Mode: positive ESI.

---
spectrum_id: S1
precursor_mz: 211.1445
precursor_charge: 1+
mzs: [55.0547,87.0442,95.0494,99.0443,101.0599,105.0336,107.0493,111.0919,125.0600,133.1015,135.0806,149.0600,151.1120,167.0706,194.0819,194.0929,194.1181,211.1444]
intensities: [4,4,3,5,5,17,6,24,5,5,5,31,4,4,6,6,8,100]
ann: ["C4H7+","C4H7O2+","C6H7O+","C5H7O2+","C5H9O2+","C7H5O+","C7H7O+","C6H11N2+","C7H9O2+ (C4H10N2 lost)","C10H13+ (CH6N2O2 lost)","C9H11O+ (C2H8N2O lost)",null,"C10H15O+ (CH4N2O lost)",null,null,null,"C11H16NO2+ (NH3 lost)","precursor"]
Result: Composition C11H19N2O2+; not identified further. (p = 0.99). RT = 1.1 min

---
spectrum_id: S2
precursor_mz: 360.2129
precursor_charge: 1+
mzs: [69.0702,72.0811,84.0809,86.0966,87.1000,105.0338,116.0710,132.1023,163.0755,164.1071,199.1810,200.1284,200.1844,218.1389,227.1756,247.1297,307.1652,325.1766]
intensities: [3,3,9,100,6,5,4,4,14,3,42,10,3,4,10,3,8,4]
ann: [null,null,"C5H10N+","C5H12N+",null,"C7H5O+","C5H10NO2+","C6H14NO2+","C10H11O2+",null,"C11H23N2O+","C10H18NO3+",null,null,"C12H23N2O2+",null,"C16H23N2O4+ (2 H2O + NH3 lost)",null]
Result: Tentatively Leu-Ile-Asp, CCC(C)C(NC(=O)C(N)CC(C)C)C(=O)NC(CC(=O)O)C(=O)O or a related isomer (C16H29N3O6, [M+H]+). (p = 0.50). RT = 1.1 min

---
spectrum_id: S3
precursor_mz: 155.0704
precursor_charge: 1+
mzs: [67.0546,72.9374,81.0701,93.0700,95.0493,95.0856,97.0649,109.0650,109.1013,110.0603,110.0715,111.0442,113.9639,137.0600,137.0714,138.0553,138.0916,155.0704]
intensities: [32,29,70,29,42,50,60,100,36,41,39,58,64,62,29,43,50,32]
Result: Mass differences fit H2O to 137.0600, CH2O2 to 109.0650, C2H4O2 to 95.0493, C2H2O3 to 81.0701. By mass alone: 111.0442 C6H7O2+, 110.0715 C5H8N3+, 110.0603 C6H8NO+, 109.0650 C7H9O+, 97.0649 C6H9O+, 95.0856 C7H11+, 95.0493 C6H7O+, 93.0700 C7H9+, 81.0701 C6H9+, 67.0546 C5H7+. Commonly read as 110.0715 (histidine immonium), though other structures fit. Formula: undetermined. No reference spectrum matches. RT = 1.1 min

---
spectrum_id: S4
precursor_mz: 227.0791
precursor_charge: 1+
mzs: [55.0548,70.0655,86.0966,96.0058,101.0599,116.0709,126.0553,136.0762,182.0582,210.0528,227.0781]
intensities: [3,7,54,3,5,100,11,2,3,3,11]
ann: [null,"C4H8N+",null,null,"C5H9O2+","C5H10NO2+","C6H8NO2+",null,null,null,"precursor"]
Result: Tentatively Tryptophan, NC(Cc1c[nH]c2ccccc12)C(=O)O (C11H12N2O2, [M+Na]+). (p = 0.57). RT = 1.1 min.
Candidates for C11H12N2O2 [M+Na]+, with the chance of each: Tryptophan, NC(Cc1c[nH]c2ccccc12)C(=O)O 0.57 | other 0.43

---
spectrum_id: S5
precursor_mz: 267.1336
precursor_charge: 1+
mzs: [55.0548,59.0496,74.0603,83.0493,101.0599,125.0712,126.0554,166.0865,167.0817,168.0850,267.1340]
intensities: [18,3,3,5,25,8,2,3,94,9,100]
ann: ["C4H7+",null,null,"C5H7O+","C5H9O2+","C6H9N2O+",null,null,"C8H11N2O2+",null,"precursor"]
Result: Ion C13H19N2O4+, likely [M+H]+ of C13H18N2O4; structure open. (p = 0.90). RT = 1.1 min.
Candidates for C13H18N2O4 [M+H]+, with the chance of each: H-Thr-Phe-OH, CC(O)C(N)C(=O)NC(Cc1ccccc1)C(=O)O 0.30 | other 0.70

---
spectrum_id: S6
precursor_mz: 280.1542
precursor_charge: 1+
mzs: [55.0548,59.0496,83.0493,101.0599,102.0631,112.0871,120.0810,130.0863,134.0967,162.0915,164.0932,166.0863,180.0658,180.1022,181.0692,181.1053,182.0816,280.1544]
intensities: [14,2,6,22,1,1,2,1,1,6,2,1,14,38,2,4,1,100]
ann: ["C4H7+","C3H7O+","C5H7O+","C5H9O2+",null,null,"C8H10N+",null,null,"C10H12NO+",null,null,"C9H10NO3+","C10H14NO2+",null,null,null,"precursor"]
Result: Best ion formula, uncertain: C15H22NO4+. (p = 0.74). RT = 1.1 min

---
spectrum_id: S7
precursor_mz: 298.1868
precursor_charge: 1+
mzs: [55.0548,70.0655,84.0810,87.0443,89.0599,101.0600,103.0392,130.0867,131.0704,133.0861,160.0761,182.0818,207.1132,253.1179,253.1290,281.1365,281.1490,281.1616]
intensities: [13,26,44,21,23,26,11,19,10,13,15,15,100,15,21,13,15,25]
ann: ["C4H7+",null,null,"C4H7O2+","C4H9O2+","C5H9O2+","C4H7O3+",null,"C6H11O3+","C6H13O3+","C10H10NO+","C9H12NO3+",null,null,"C10H21O7+ (C2H7N lost)",null,null,null]
Result: Composition C12H28NO7+; not identified further. This scan alone may not settle the call. (p = 0.96). RT = 1.2 min

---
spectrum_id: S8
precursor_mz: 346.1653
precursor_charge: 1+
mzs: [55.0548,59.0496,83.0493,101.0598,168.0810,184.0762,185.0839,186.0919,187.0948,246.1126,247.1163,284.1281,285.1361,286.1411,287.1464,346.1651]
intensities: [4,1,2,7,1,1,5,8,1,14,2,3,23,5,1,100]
ann: ["C4H7+",null,"C5H7O+","C5H9O2+","C12H10N+",null,"C12H11NO+•","C12H12NO+",null,"C14H16NO3+",null,"C17H18NO3+ (C2H6O2 lost)","C17H19NO3+•",null,null,"precursor"]
Result: Best ion formula, uncertain: C19H24NO5+. This scan alone may not settle the call. (p = 0.70). RT = 1.2 min

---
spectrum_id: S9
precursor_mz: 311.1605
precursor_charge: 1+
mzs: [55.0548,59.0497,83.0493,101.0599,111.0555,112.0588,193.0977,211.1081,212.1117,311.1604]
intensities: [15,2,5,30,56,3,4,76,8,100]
ann: ["C4H7+",null,"C5H7O+","C5H9O2+","C5H7N2O+",null,"C10H13N2O2+","C10H15N2O3+",null,"precursor"]
Result: Composition C15H23N2O5+; not identified further. This scan alone may not settle the call. (p = 0.94). RT = 1.2 min

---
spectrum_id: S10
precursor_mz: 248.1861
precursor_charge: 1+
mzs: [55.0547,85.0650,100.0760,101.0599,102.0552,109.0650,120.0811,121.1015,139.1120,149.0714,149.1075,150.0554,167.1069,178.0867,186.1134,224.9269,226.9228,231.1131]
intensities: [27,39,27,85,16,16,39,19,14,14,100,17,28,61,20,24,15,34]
ann: ["C4H7+","C5H9O+","C5H10NO+","C5H9O2+","C4H8NO2+","C7H9O+","C8H10N+","C9H13+","C9H15O+",null,null,null,"C10H15O2+ (C2H11NO2 lost)",null,"C9H16NO3+ (C3H10O lost)",null,null,null]
Result: Best ion formula, uncertain: C12H26NO4+. (p = 0.68). RT = 1.2 min

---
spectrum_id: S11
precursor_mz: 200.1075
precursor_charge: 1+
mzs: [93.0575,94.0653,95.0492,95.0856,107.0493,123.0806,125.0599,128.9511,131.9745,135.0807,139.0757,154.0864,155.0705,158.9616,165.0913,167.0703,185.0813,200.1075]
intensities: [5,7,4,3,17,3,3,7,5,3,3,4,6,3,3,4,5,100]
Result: Ion C13H14NO+, likely [M+H]+ of C13H13NO; structure open. RT = 1.2 min

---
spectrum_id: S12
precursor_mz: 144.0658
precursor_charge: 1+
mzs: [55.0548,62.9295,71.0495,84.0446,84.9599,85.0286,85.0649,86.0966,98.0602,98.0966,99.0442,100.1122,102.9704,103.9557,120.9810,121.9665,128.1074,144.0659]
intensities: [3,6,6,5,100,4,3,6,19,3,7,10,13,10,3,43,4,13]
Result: Composition C6H10NO3+; not identified further. Another ion of the same compound would help confirm this. Some main peaks are unassigned, so the spectrum may be mixed. RT = 1.2 min

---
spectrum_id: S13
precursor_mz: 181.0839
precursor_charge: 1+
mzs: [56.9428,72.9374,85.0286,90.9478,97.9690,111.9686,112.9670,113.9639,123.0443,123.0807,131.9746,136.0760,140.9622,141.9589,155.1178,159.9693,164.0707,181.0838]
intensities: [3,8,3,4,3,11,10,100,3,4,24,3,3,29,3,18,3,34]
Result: Composition C8H14NaO3+; not identified further. Another ion of the same compound would help confirm this. Some main peaks are unassigned, so the spectrum may be mixed. RT = 1.2 min

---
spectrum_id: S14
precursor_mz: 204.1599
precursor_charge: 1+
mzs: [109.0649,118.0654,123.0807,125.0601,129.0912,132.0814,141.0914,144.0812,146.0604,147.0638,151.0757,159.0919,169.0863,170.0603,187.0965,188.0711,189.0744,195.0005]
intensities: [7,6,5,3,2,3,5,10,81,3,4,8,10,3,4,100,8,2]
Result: Best ion formula, uncertain: C10H22NO3+. This spectrum alone may not be enough to confirm it. Some main peaks are unassigned, so the spectrum may be mixed. RT = 1.2 min

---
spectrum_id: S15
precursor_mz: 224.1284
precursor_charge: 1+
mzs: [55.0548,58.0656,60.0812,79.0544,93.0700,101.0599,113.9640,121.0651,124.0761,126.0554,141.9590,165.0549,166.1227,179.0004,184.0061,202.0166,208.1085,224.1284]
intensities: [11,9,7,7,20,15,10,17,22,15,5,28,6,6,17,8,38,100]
ann: ["C4H7+","C3H8N+","C3H10N+","C6H7+","C7H9+","C5H9O2+",null,"C8H9O+","C7H10NO+","C6H8NO2+ (C6H10O lost)",null,"C9H9O3+ (C3H9N lost)","C10H16NO+ (C2H2O2 lost)",null,null,null,null,"precursor"]
Result: Best ion formula, uncertain: C12H18NO3+. (p = 0.65). RT = 1.3 min

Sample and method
Organism: Homo sapiens
Mass spectrometer: Q Exactive
Study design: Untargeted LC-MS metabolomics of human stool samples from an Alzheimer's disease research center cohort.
Material: stool
Dataset: U19 Stanford ADRC Samples
Tags: metabolomics, stool samples
